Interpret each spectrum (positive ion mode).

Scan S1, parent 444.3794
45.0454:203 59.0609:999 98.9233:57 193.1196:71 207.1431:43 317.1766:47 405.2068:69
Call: Small ions: 59.0609 C2H7N2+. Candidate ion formulas, none certain: C24H50N3O4+ (48% of fragment height). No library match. Retention time: 114.1 min.

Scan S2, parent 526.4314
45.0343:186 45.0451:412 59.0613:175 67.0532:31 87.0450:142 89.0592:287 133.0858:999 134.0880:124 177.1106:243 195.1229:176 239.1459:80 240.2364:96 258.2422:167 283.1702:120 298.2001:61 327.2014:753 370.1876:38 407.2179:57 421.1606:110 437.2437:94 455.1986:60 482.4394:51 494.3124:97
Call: Tentative composition C27H60NO8+. Likely class: Organooxygen compounds. Estimated probability 0.59. Retention time: 114.9 min.
Peak formulas, by exact mass: 327.2014 = C14H31O8+; 258.2422 = C15H32NO2+; 195.1229 = C8H19O5+; 45.0343 = C2H5O+

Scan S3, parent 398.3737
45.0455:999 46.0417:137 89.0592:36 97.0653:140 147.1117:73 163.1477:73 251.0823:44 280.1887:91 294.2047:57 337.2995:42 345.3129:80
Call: Small ions: 163.1477 C12H19+, 97.0653 C6H9O+. Candidate ion formulas, none certain: C23H48N3O2+ (60% of fragment height). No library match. Retention time: 116.0 min.

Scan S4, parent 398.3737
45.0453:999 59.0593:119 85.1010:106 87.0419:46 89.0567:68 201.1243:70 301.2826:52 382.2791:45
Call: Small ions: 85.1010 C6H13+. Candidate ion formulas, none certain: C23H48N3O2+ (45% of fragment height). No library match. Retention time: 116.9 min.

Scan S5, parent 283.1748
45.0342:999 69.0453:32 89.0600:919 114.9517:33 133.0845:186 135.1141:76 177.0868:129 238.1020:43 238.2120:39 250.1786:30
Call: Tentative composition C12H27O7+. This ion alone may not settle the call. Estimated probability 0.82. Retention time: 117.2 min.
Peak formulas, by exact mass: 89.0600 = C4H9O2+; 45.0342 = C2H5O+

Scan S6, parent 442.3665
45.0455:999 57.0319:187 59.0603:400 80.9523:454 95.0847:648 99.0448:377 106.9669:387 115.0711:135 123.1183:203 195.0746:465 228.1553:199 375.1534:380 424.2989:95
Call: Small ions: 99.0448 C5H7O2+, 95.0847 C7H11+, 59.0603 C2H7N2+. Formula: undetermined. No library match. Retention time: 118.0 min.

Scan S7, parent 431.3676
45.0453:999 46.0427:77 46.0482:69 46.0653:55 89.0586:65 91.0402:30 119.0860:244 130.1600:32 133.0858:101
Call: Small ions: 133.0858 C6H13O3+, 119.0860 C9H11+, 46.0653 C2H8N+. Formula: undetermined. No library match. Retention time: 118.5 min.

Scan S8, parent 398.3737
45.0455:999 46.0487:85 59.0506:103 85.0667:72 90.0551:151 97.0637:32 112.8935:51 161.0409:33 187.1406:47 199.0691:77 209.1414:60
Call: Small ions: 90.0551 C3H8NO2+. Candidate ion formulas, none certain: C23H48N3O2+ (52% of fragment height). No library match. Retention time: 119.8 min.

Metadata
Source: Homo sapiens
MS platform: 6545 Q-TOF LC/MS
Study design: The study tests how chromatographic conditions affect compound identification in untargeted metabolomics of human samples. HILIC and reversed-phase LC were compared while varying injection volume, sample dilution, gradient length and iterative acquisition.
Dose: 10 uL injection
Project: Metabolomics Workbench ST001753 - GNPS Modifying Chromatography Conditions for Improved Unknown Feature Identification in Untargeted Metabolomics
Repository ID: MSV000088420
